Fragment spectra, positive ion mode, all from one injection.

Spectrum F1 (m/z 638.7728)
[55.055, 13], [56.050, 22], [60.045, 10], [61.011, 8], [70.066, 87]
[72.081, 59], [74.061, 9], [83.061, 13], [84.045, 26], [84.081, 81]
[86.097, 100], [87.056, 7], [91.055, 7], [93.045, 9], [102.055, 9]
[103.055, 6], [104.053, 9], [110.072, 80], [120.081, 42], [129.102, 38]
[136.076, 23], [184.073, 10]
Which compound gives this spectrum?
Low-mass fragments fit 86.097 C5H12N+, 84.081 C5H10N+, 70.066 C4H8N+. Often a marker: 84.081 (lysine or pipecolate immonium), 70.066 (proline immonium); isomers are possible. No confident formula. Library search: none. It comes off at 2.6 min.

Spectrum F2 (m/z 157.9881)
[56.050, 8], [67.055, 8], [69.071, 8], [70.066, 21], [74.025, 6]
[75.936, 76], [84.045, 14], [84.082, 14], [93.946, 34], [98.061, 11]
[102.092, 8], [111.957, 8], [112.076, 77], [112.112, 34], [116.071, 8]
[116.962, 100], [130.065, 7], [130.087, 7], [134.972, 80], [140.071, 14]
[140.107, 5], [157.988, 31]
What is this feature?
No confident formula. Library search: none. It comes off at 2.6 min.

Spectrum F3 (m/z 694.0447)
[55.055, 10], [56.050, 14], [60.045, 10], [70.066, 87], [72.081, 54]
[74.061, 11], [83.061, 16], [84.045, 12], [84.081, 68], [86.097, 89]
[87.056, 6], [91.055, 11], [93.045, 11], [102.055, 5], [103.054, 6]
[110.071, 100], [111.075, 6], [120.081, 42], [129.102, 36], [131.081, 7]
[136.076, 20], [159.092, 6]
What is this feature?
Low-mass fragments fit 110.071 C5H8N3+, 86.097 C5H12N+, 70.066 C4H8N+. Often a marker: 110.071 (histidine immonium), 86.097 (leucine or isoleucine immonium), 70.066 (proline immonium); isomers are possible. No confident formula. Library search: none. It comes off at 2.6 min.

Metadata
Mass spectrometer: Q Exactive Plus
This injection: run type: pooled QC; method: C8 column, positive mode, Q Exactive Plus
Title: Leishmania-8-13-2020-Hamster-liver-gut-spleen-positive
